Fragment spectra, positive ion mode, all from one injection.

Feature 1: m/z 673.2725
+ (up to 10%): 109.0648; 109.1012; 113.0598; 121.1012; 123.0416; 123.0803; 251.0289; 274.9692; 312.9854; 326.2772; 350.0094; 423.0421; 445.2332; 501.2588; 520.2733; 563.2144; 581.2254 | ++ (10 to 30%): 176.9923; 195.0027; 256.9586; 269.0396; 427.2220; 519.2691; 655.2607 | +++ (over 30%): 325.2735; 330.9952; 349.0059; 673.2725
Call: Best ion formula, uncertain: C26H52NaO14P2+. (p = 0.65). Elutes at 7.4 min.
Peak assignments: 123.0803: C8H11O+ | 176.9923: C3H7NaO5P+ | 195.0027: C3H9NaO6P+ | 251.0289: C6H13NaO7P+ | 256.9586: C3H8NaO8P2+ | 269.0396: C6H15NaO8P+ | 274.9692: C3H10NaO9P2+ | 325.2735: C20H37O3+ | 423.0421: C9H22NaO13P2+ | 427.2220: C20H37NaO6P+ | 501.2588: C23H43NaO8P+ | 519.2691: C23H45NaO9P+ | 655.2607: C26H50NaO13P2+ (H2O lost) | 673.2725: C26H52NaO14P2+ precursor

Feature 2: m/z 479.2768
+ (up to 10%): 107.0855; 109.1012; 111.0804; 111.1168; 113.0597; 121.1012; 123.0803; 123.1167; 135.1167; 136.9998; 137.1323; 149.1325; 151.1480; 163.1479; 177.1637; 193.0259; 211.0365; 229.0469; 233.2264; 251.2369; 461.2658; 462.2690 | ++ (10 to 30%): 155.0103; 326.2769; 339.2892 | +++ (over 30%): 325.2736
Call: Tentatively the lipid LPG 17:1 (C23H45O9P, [M+H-H2O]+). (p = 0.56). Elutes at 7.4 min.
Peak assignments: 109.1012: C8H13+ | 155.0103: C3H8O5P+ | 251.2369: C17H31O+ | 325.2736: C20H37O3+ | 339.2892: C21H39O3+ | 461.2658: C23H42O7P+ (H2O lost)

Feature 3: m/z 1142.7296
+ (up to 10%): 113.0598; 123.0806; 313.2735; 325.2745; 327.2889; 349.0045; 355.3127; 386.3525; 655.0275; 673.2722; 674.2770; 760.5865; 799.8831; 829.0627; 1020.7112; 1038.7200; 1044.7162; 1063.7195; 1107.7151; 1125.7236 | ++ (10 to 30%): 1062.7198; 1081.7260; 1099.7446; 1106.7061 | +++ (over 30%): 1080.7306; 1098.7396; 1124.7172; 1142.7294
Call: Tentatively Niphimycin, CNC(=N)NCCCC=CCCCC(C)CC(C)C1OC(=O)C(C)C(O)C=CC(C)C(O)CC(O)C(C)C(O)CCC(C)C(O)CC2(O)OC(CC(OC(=O)CC(=O)O)CC(O)CC(O)C(C)C(O)C=CC=CC1C)CC(O)C2O or a related isomer (C59H103N3O18, [M+H]+). Likely class: Macrolides and analogues. (p = 0.52). Elutes at 7.4 min.
Structure candidates for C59H103N3O18 [M+H]+, most likely first: Niphimycin, CNC(=N)NCCCC=CCCCC(C)CC(C)C1OC(=O)C(C)C(O)C=CC(C)C(O)CC(O)C(C)C(O)CCC(C)C(O)CC2(O)OC(CC(OC(=O)CC(=O)O)CC(O)CC(O)C(C)C(O)C=CC=CC1C)CC(O)C2O, p=0.25 | Scopafungin, CC(CCCC=CCCCN(C)C(=N)N)CC(C)C1OC(=O)C(C)C(O)C=CC(C)C(O)C(C)C(O)C(C)C(O)CCCC(O)CC2(O)OC(CC(OC(=O)CC(=O)O)CC(O)CC(O)C(C)C(O)C=CC=CC1C)CC(O)C2O, p=0.21 | niphimycin C, CN=C(N)NCCCC=CCCCC(C)CC(C)C1OC(=O)C(C)C(O)C=CC(C)C(O)CC(O)C(C)C(O)CCC(C)C(O)CC2(O)OC(CC(O)CC(OC(=O)CC(=O)O)CC(O)C(C)C(O)C=CC=CC1C)CC(O)C2O, p=0.11 | other, p=0.43
Peak assignments: 113.0598: C6H9O2+ | 123.0806: C8H11O+ | 313.2735: C19H37O3+ | 325.2745: C20H37O3+ | 327.2889: C20H39O3+ | 349.0045: C11H9O13+ | 386.3525: C25H44N3+ | 673.2722: C31H45O16+ | 674.2770: C29H44N3O15+ | 1038.7200: C56H100N3O14+ | 1062.7198: C58H100N3O14+ (CH4O4 lost) | 1080.7306: C58H102N3O15+ (CH2O3 lost) | 1098.7396: C58H104N3O16+ (CO2 lost) | 1106.7061: C59H100N3O16+ (2 H2O lost) | 1124.7172: C59H102N3O17+ (H2O lost) | 1142.7294: C59H104N3O18+ precursor

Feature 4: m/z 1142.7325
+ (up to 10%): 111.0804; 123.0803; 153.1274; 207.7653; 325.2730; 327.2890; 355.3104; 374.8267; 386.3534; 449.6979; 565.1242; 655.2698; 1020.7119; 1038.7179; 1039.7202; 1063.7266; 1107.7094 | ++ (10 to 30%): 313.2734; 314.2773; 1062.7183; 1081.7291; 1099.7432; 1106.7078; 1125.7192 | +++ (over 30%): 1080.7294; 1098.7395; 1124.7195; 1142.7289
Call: Tentatively Niphimycin, CNC(=N)NCCCC=CCCCC(C)CC(C)C1OC(=O)C(C)C(O)C=CC(C)C(O)CC(O)C(C)C(O)CCC(C)C(O)CC2(O)OC(CC(OC(=O)CC(=O)O)CC(O)CC(O)C(C)C(O)C=CC=CC1C)CC(O)C2O or a related isomer (C59H103N3O18, [M+H]+). Likely class: Macrolides and analogues. (p = 0.52). Elutes at 7.5 min.
Structure candidates for C59H103N3O18 [M+H]+, most likely first: Niphimycin, CNC(=N)NCCCC=CCCCC(C)CC(C)C1OC(=O)C(C)C(O)C=CC(C)C(O)CC(O)C(C)C(O)CCC(C)C(O)CC2(O)OC(CC(OC(=O)CC(=O)O)CC(O)CC(O)C(C)C(O)C=CC=CC1C)CC(O)C2O, p=0.25 | Scopafungin, CC(CCCC=CCCCN(C)C(=N)N)CC(C)C1OC(=O)C(C)C(O)C=CC(C)C(O)C(C)C(O)C(C)C(O)CCCC(O)CC2(O)OC(CC(OC(=O)CC(=O)O)CC(O)CC(O)C(C)C(O)C=CC=CC1C)CC(O)C2O, p=0.21 | niphimycin C, CN=C(N)NCCCC=CCCCC(C)CC(C)C1OC(=O)C(C)C(O)C=CC(C)C(O)CC(O)C(C)C(O)CCC(C)C(O)CC2(O)OC(CC(O)CC(OC(=O)CC(=O)O)CC(O)C(C)C(O)C=CC=CC1C)CC(O)C2O, p=0.11 | other, p=0.43
Peak assignments: 111.0804: C7H11O+ | 123.0803: C8H11O+ | 153.1274: C10H17O+ | 313.2734: C19H37O3+ | 325.2730: C20H37O3+ | 327.2890: C20H39O3+ | 386.3534: C25H44N3+ | 1038.7179: C56H100N3O14+ | 1062.7183: C58H100N3O14+ (CH4O4 lost) | 1080.7294: C58H102N3O15+ (CH2O3 lost) | 1098.7395: C58H104N3O16+ (CO2 lost) | 1106.7078: C59H100N3O16+ (2 H2O lost) | 1124.7195: C59H102N3O17+ (H2O lost) | 1142.7289: C59H104N3O18+ precursor

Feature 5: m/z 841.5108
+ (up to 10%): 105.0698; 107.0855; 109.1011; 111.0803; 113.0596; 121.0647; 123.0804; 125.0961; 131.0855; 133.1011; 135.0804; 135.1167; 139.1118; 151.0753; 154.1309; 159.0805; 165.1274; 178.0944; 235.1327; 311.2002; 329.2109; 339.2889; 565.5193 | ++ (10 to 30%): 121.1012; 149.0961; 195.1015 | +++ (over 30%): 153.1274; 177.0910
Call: Best ion formula, uncertain: C48H73O12+. (p = 0.61). Elutes at 7.5 min.
Structure candidates for C48H76O14 [M+H-2H2O]+, most likely first: CCC(C=CC(=O)C(C)C(O)C(C)C1OC(=O)C=CC=CC(C)C(C(C)C(O)C(C)C2(O)CC(OC3CC(O)C(O)C(C)O3)C(CC)C(C)O2)OC(=O)C=CC=CC1C)C(C)O, p=0.32 | other, p=0.68
Peak assignments: 107.0855: C8H11+ | 121.1012: C9H13+ | 125.0961: C8H13O+ | 131.0855: C10H11+ | 149.0961: C10H13O+ | 153.1274: C10H17O+ | 159.0805: C11H11O+ | 177.0910: C11H13O2+ | 195.1015: C11H15O3+ | 329.2109: C21H29O3+ | 339.2889: C21H39O3+

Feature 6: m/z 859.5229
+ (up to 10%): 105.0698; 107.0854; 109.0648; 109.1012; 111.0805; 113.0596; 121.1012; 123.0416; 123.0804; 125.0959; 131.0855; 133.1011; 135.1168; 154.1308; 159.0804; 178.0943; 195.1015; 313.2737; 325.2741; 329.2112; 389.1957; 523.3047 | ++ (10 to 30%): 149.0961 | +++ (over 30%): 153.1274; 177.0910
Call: Tentatively CCC(C=CC(=O)C(C)C(O)C(C)C1OC(=O)C=CC=CC(C)C(C(C)C(O)C(C)C2(O)CC(OC3CC(O)C(O)C(C)O3)C(CC)C(C)O2)OC(=O)C=CC=CC1C)C(C)O or a related isomer (C48H76O14, [M+H-H2O]+). (p = 0.52). Elutes at 7.5 min.
Structure candidates, most likely first: CCC(C=CC(=O)C(C)C(O)C(C)C1OC(=O)C=CC=CC(C)C(C(C)C(O)C(C)C2(O)CC(OC3CC(O)C(O)C(C)O3)C(CC)C(C)O2)OC(=O)C=CC=CC1C)C(C)O as [M+H-H2O]+, p=0.30 | CCC1C(O)CC(O)(C(C)C(O)C(C)C2OC(=O)C=CC=CC(C)C(C(C)C(O)C(C)C3(O)CC(OC4CC(O)C(O)C(C)O4)C(CC)C(C)O3)OC(=O)C=CC=CC2C)OC1C as [M+H-2H2O]+, p=0.20 | CCC1C(C)OC(O)(C(C)C(O)C(C)C2OC(=O)C=CC=CC(C)C(C(C)C(O)C(C)C3(O)CC(OC)C(C)C(C)O3)OC(=O)C=CC=CC2C)CC1OC1CC(O)C(O)C(C)O1 as [M+H-2H2O]+, p=0.05 | other, p=0.45
Peak assignments: 107.0854: C8H11+ | 121.1012: C9H13+ | 149.0961: C10H13O+ | 153.1274: C10H17O+ | 159.0804: C11H11O+ | 177.0910: C11H13O2+ | 195.1015: C11H15O3+

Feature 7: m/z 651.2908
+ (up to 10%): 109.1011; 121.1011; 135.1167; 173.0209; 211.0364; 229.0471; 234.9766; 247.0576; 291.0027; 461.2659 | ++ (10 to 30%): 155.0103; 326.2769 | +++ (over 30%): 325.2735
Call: Best ion formula, uncertain: C26H53O14P2+. (p = 0.62). Elutes at 7.5 min.
Structure candidates for C26H52O14P2 [M+H]+, most likely first: CCCCCCCC=CCCCCCCCC(=O)OCC(O)COP(=O)(O)OCC(O)COP(=O)(O)OCC(O)CO (in silico), p=0.15 | other, p=0.85
Peak assignments: 155.0103: C3H8O5P+ | 325.2735: C20H37O3+

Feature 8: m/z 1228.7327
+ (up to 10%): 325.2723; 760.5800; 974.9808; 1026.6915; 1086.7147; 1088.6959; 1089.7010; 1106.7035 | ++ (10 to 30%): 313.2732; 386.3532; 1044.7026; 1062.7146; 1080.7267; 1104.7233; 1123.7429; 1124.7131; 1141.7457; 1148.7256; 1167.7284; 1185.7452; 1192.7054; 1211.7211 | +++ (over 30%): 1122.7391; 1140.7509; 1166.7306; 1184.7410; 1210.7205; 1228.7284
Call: Tentatively Niphimycin E, CNC(=N)NCCCC=CCCCC(C)CC(C)C1OC(=O)C(C)C(O)C=CC(C)C(O)CC(O)C(C)C(O)CCC(C)C(OC(=O)CC(=O)O)CC2(O)OC(CC(OC(=O)CC(=O)O)CC(O)CC(O)C(C)C(O)C=CC=CC1C)CC(O)C2O or a related isomer (C62H105N3O21, [M+H]+). Likely class: Carboxylic acids and derivatives. (p = 0.51). Elutes at 7.5 min.
Structure candidates for C62H105N3O21 [M+H]+, most likely first: 19-O-malonylniphimycin, CNC(=N)NCCCC=CCCCC(C)CC(C)C1OC(=O)C(C)C(O)C=CC(C)C(O)CC(O)C(C)C(O)CCC(C)C(O)CC2(O)OC(CC(OC(=O)CC(=O)O)CC(O)CC(O)C(C)C(O)C=CC=CC1C)CC(OC(=O)CC(=O)O)C2O, p=0.16 | Niphimycin D, CN=C(N)NCCCC=CCCCC(C)CC(C)C1OC(=O)C(C)C(O)C=CC(C)C(O)CC(O)C(C)C(O)CCC(C)C(O)CC2(O)OC(CC(O)CC(OC(=O)CC(=O)O)CC(O)C(C)C(O)C=CC=CC1C)CC(OC(=O)CC(=O)O)C2O, p=0.09 | Niphimycin E, CNC(=N)NCCCC=CCCCC(C)CC(C)C1OC(=O)C(C)C(O)C=CC(C)C(O)CC(O)C(C)C(O)CCC(C)C(OC(=O)CC(=O)O)CC2(O)OC(CC(OC(=O)CC(=O)O)CC(O)CC(O)C(C)C(O)C=CC=CC1C)CC(O)C2O, p=0.04 | CNC(=N)NCCCC=CCCCC(C)CC(C)C1OC(=O)C(C)C(O)C=CC(C)C(O)CC(O)C(C)C(O)CCC(C)C(O)CC2(O)OC(CC(OC(=O)CC(=O)O)CC(O)CC(O)C(C)C(O)C=CC=CC1C)CC(O)C2OC(=O)CC(=O)O, p=0.03 | other, p=0.68
Peak assignments: 313.2732: C19H37O3+ | 386.3532: C25H44N3+ | 1122.7391: C60H104N3O16+ | 1140.7509: C60H106N3O17+ (C2O4 lost) | 1166.7306: C61H104N3O18+ (CH2O3 lost) | 1184.7410: C61H106N3O19+ (CO2 lost) | 1192.7054: C62H102N3O19+ (2 H2O lost) | 1210.7205: C62H104N3O20+ (H2O lost) | 1228.7284: C62H106N3O21+ precursor

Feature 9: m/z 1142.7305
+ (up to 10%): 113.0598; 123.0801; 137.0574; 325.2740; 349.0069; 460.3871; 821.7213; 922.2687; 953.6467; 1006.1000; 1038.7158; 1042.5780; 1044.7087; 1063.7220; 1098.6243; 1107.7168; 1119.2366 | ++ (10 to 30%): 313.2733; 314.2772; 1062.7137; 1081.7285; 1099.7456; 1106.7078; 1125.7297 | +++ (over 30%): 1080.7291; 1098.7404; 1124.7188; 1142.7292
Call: Tentatively Niphimycin, CNC(=N)NCCCC=CCCCC(C)CC(C)C1OC(=O)C(C)C(O)C=CC(C)C(O)CC(O)C(C)C(O)CCC(C)C(O)CC2(O)OC(CC(OC(=O)CC(=O)O)CC(O)CC(O)C(C)C(O)C=CC=CC1C)CC(O)C2O or a related isomer (C59H103N3O18, [M+H]+). Likely class: Macrolides and analogues. (p = 0.52). Elutes at 7.5 min.
Structure candidates for C59H103N3O18 [M+H]+, most likely first: Niphimycin, CNC(=N)NCCCC=CCCCC(C)CC(C)C1OC(=O)C(C)C(O)C=CC(C)C(O)CC(O)C(C)C(O)CCC(C)C(O)CC2(O)OC(CC(OC(=O)CC(=O)O)CC(O)CC(O)C(C)C(O)C=CC=CC1C)CC(O)C2O, p=0.25 | Scopafungin, CC(CCCC=CCCCN(C)C(=N)N)CC(C)C1OC(=O)C(C)C(O)C=CC(C)C(O)C(C)C(O)C(C)C(O)CCCC(O)CC2(O)OC(CC(OC(=O)CC(=O)O)CC(O)CC(O)C(C)C(O)C=CC=CC1C)CC(O)C2O, p=0.21 | niphimycin C, CN=C(N)NCCCC=CCCCC(C)CC(C)C1OC(=O)C(C)C(O)C=CC(C)C(O)CC(O)C(C)C(O)CCC(C)C(O)CC2(O)OC(CC(O)CC(OC(=O)CC(=O)O)CC(O)C(C)C(O)C=CC=CC1C)CC(O)C2O, p=0.11 | other, p=0.43
Peak assignments: 113.0598: C6H9O2+ | 123.0801: C8H11O+ | 313.2733: C19H37O3+ | 325.2740: C20H37O3+ | 1044.7087: C58H98N3O13+ (CH6O5 lost) | 1062.7137: C55H102N2O17+• | 1080.7291: C58H102N3O15+ (CH2O3 lost) | 1098.7404: C58H104N3O16+ (CO2 lost) | 1106.7078: C59H100N3O16+ (2 H2O lost) | 1124.7188: C59H102N3O17+ (H2O lost) | 1125.7297: C59H103N3O17+• | 1142.7292: C59H104N3O18+ precursor

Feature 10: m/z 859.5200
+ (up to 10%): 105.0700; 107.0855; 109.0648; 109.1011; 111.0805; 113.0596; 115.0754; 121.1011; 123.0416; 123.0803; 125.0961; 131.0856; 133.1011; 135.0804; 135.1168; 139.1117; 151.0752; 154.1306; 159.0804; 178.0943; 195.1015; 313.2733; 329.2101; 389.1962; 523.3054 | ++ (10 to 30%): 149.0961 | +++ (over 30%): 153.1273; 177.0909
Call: Tentatively CCC(C=CC(=O)C(C)C(O)C(C)C1OC(=O)C=CC=CC(C)C(C(C)C(O)C(C)C2(O)CC(OC3CC(O)C(O)C(C)O3)C(CC)C(C)O2)OC(=O)C=CC=CC1C)C(C)O or a related isomer (C48H76O14, [M+H-H2O]+). (p = 0.52). Elutes at 7.5 min.
Structure candidates, most likely first: CCC(C=CC(=O)C(C)C(O)C(C)C1OC(=O)C=CC=CC(C)C(C(C)C(O)C(C)C2(O)CC(OC3CC(O)C(O)C(C)O3)C(CC)C(C)O2)OC(=O)C=CC=CC1C)C(C)O as [M+H-H2O]+, p=0.30 | CCC1C(O)CC(O)(C(C)C(O)C(C)C2OC(=O)C=CC=CC(C)C(C(C)C(O)C(C)C3(O)CC(OC4CC(O)C(O)C(C)O4)C(CC)C(C)O3)OC(=O)C=CC=CC2C)OC1C as [M+H-2H2O]+, p=0.20 | CCC1C(C)OC(O)(C(C)C(O)C(C)C2OC(=O)C=CC=CC(C)C(C(C)C(O)C(C)C3(O)CC(OC)C(C)C(C)O3)OC(=O)C=CC=CC2C)CC1OC1CC(O)C(O)C(C)O1 as [M+H-2H2O]+, p=0.05 | other, p=0.45
Peak assignments: 107.0855: C8H11+ | 121.1011: C9H13+ | 149.0961: C10H13O+ | 153.1273: C10H17O+ | 159.0804: C11H11O+ | 177.0909: C11H13O2+ | 195.1015: C11H15O3+

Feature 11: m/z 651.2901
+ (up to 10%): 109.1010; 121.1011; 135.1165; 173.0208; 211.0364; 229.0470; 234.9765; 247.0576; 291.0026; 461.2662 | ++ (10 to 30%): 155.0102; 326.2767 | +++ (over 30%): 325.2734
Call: Best ion formula, uncertain: C26H53O14P2+. (p = 0.62). Elutes at 7.6 min.
Structure candidates for C26H52O14P2 [M+H]+, most likely first: CCCCCCCC=CCCCCCCCC(=O)OCC(O)COP(=O)(O)OCC(O)COP(=O)(O)OCC(O)CO (in silico), p=0.15 | other, p=0.85
Peak assignments: 155.0102: C3H8O5P+ | 325.2734: C20H37O3+

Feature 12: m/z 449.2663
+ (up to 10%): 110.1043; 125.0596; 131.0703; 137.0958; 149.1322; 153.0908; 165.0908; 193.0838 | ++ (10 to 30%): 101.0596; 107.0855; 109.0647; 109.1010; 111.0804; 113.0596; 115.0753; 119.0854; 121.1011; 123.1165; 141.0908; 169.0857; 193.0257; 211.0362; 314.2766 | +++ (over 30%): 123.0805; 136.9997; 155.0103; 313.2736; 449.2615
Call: Tentatively the lipid LPG 16:0 (C22H45O9P, [M+H-2H2O]+). This ion alone may not settle the call. (p = 0.53). Elutes at 7.6 min.
Peak assignments: 101.0596: C5H9O2+ | 107.0855: C8H11+ | 109.0647: C7H9O+ | 109.1010: C8H13+ | 111.0804: C7H11O+ | 113.0596: C6H9O2+ | 115.0753: C6H11O2+ | 119.0854: C9H11+ | 121.1011: C9H13+ | 123.0805: C8H11O+ | 123.1165: C9H15+ | 125.0596: C7H9O2+ | 131.0703: C6H11O3+ | 136.9997: C3H6O4P+ | 137.0958: C9H13O+ | 141.0908: C8H13O2+ | 149.1322: C11H17+ | 153.0908: C9H13O2+ | 155.0103: C3H8O5P+ | 165.0908: C10H13O2+ | 169.0857: C9H13O3+ | 193.0257: C6H10O5P+ | 211.0362: C6H12O6P+ | 313.2736: C19H37O3+ | 449.2615: C22H42O7P+ precursor

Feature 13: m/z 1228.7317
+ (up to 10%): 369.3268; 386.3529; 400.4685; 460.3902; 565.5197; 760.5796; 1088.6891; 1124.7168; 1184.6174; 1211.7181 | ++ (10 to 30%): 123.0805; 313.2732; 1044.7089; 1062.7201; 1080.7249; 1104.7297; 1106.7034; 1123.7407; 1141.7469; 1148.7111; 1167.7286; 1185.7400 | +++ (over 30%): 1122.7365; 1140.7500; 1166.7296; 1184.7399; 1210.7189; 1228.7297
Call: Tentatively Niphimycin E, CNC(=N)NCCCC=CCCCC(C)CC(C)C1OC(=O)C(C)C(O)C=CC(C)C(O)CC(O)C(C)C(O)CCC(C)C(OC(=O)CC(=O)O)CC2(O)OC(CC(OC(=O)CC(=O)O)CC(O)CC(O)C(C)C(O)C=CC=CC1C)CC(O)C2O or a related isomer (C62H105N3O21, [M+H]+). Likely class: Carboxylic acids and derivatives. (p = 0.51). Elutes at 7.6 min.
Structure candidates for C62H105N3O21 [M+H]+, most likely first: 19-O-malonylniphimycin, CNC(=N)NCCCC=CCCCC(C)CC(C)C1OC(=O)C(C)C(O)C=CC(C)C(O)CC(O)C(C)C(O)CCC(C)C(O)CC2(O)OC(CC(OC(=O)CC(=O)O)CC(O)CC(O)C(C)C(O)C=CC=CC1C)CC(OC(=O)CC(=O)O)C2O, p=0.16 | Niphimycin D, CN=C(N)NCCCC=CCCCC(C)CC(C)C1OC(=O)C(C)C(O)C=CC(C)C(O)CC(O)C(C)C(O)CCC(C)C(O)CC2(O)OC(CC(O)CC(OC(=O)CC(=O)O)CC(O)C(C)C(O)C=CC=CC1C)CC(OC(=O)CC(=O)O)C2O, p=0.09 | Niphimycin E, CNC(=N)NCCCC=CCCCC(C)CC(C)C1OC(=O)C(C)C(O)C=CC(C)C(O)CC(O)C(C)C(O)CCC(C)C(OC(=O)CC(=O)O)CC2(O)OC(CC(OC(=O)CC(=O)O)CC(O)CC(O)C(C)C(O)C=CC=CC1C)CC(O)C2O, p=0.04 | CNC(=N)NCCCC=CCCCC(C)CC(C)C1OC(=O)C(C)C(O)C=CC(C)C(O)CC(O)C(C)C(O)CCC(C)C(O)CC2(O)OC(CC(OC(=O)CC(=O)O)CC(O)CC(O)C(C)C(O)C=CC=CC1C)CC(O)C2OC(=O)CC(=O)O, p=0.03 | other, p=0.68
Peak assignments: 123.0805: C8H11O+ | 313.2732: C19H37O3+ | 369.3268: C25H41N2+ | 386.3529: C25H44N3+ | 460.3902: C28H50N3O2+ | 1044.7089: C58H98N3O13+ | 1062.7201: C58H100N3O14+ | 1104.7297: C60H102N3O15+ | 1106.7034: C56H102N2O19+• | 1140.7500: C60H106N3O17+ (C2O4 lost) | 1166.7296: C61H104N3O18+ (CH2O3 lost) | 1184.7399: C61H106N3O19+ (CO2 lost) | 1210.7189: C62H104N3O20+ (H2O lost) | 1228.7297: C62H106N3O21+ precursor

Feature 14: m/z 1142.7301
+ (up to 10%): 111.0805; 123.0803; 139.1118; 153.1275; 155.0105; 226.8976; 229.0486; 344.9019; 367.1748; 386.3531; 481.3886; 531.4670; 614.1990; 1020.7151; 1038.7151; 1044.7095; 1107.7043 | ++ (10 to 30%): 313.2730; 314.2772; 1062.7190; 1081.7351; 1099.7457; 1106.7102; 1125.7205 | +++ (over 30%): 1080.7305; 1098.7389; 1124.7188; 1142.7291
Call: Tentatively Niphimycin, CNC(=N)NCCCC=CCCCC(C)CC(C)C1OC(=O)C(C)C(O)C=CC(C)C(O)CC(O)C(C)C(O)CCC(C)C(O)CC2(O)OC(CC(OC(=O)CC(=O)O)CC(O)CC(O)C(C)C(O)C=CC=CC1C)CC(O)C2O or a related isomer (C59H103N3O18, [M+H]+). Likely class: Macrolides and analogues. (p = 0.52). Elutes at 7.6 min.
Structure candidates for C59H103N3O18 [M+H]+, most likely first: Niphimycin, CNC(=N)NCCCC=CCCCC(C)CC(C)C1OC(=O)C(C)C(O)C=CC(C)C(O)CC(O)C(C)C(O)CCC(C)C(O)CC2(O)OC(CC(OC(=O)CC(=O)O)CC(O)CC(O)C(C)C(O)C=CC=CC1C)CC(O)C2O, p=0.25 | Scopafungin, CC(CCCC=CCCCN(C)C(=N)N)CC(C)C1OC(=O)C(C)C(O)C=CC(C)C(O)C(C)C(O)C(C)C(O)CCCC(O)CC2(O)OC(CC(OC(=O)CC(=O)O)CC(O)CC(O)C(C)C(O)C=CC=CC1C)CC(O)C2O, p=0.21 | niphimycin C, CN=C(N)NCCCC=CCCCC(C)CC(C)C1OC(=O)C(C)C(O)C=CC(C)C(O)CC(O)C(C)C(O)CCC(C)C(O)CC2(O)OC(CC(O)CC(OC(=O)CC(=O)O)CC(O)C(C)C(O)C=CC=CC1C)CC(O)C2O, p=0.11 | other, p=0.43
Peak assignments: 111.0805: C7H11O+ | 123.0803: C8H11O+ | 139.1118: C9H15O+ | 153.1275: C10H17O+ | 313.2730: C19H37O3+ | 367.1748: C19H27O7+ | 386.3531: C25H44N3+ | 481.3886: C29H53O5+ | 1044.7095: C58H98N3O13+ (CH6O5 lost) | 1062.7190: C58H100N3O14+ (CH4O4 lost) | 1080.7305: C58H102N3O15+ (CH2O3 lost) | 1098.7389: C58H104N3O16+ (CO2 lost) | 1106.7102: C59H100N3O16+ (2 H2O lost) | 1124.7188: C59H102N3O17+ (H2O lost) | 1142.7291: C59H104N3O18+ precursor

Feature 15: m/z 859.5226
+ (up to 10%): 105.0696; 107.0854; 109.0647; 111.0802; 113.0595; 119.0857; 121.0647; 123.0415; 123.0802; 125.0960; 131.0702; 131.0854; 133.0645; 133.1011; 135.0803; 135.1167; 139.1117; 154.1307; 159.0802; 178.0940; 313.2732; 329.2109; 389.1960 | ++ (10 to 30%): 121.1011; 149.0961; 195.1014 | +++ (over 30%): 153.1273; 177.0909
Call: Tentatively CCC(C=CC(=O)C(C)C(O)C(C)C1OC(=O)C=CC=CC(C)C(C(C)C(O)C(C)C2(O)CC(OC3CC(O)C(O)C(C)O3)C(CC)C(C)O2)OC(=O)C=CC=CC1C)C(C)O or a related isomer (C48H76O14, [M+H-H2O]+). (p = 0.52). Elutes at 7.6 min.
Structure candidates, most likely first: CCC(C=CC(=O)C(C)C(O)C(C)C1OC(=O)C=CC=CC(C)C(C(C)C(O)C(C)C2(O)CC(OC3CC(O)C(O)C(C)O3)C(CC)C(C)O2)OC(=O)C=CC=CC1C)C(C)O as [M+H-H2O]+, p=0.30 | CCC1C(O)CC(O)(C(C)C(O)C(C)C2OC(=O)C=CC=CC(C)C(C(C)C(O)C(C)C3(O)CC(OC4CC(O)C(O)C(C)O4)C(CC)C(C)O3)OC(=O)C=CC=CC2C)OC1C as [M+H-2H2O]+, p=0.20 | CCC1C(C)OC(O)(C(C)C(O)C(C)C2OC(=O)C=CC=CC(C)C(C(C)C(O)C(C)C3(O)CC(OC)C(C)C(C)O3)OC(=O)C=CC=CC2C)CC1OC1CC(O)C(O)C(C)O1 as [M+H-2H2O]+, p=0.05 | other, p=0.45
Peak assignments: 107.0854: C8H11+ | 121.1011: C9H13+ | 131.0854: C10H11+ | 139.1117: C9H15O+ | 149.0961: C10H13O+ | 153.1273: C10H17O+ | 159.0802: C11H11O+ | 177.0909: C11H13O2+ | 195.1014: C11H15O3+ | 313.2732: C19H37O3+

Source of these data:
Organism or sample type: Streptomyces sp.
Mass spectrometer: Q Exactive
Preparation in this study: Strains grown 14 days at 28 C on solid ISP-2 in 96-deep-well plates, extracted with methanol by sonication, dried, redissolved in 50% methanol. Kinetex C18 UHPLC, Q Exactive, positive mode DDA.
Time: 14 days
Material: culture extract
Medium: ISP-2 agar
Extract: methanol
Method: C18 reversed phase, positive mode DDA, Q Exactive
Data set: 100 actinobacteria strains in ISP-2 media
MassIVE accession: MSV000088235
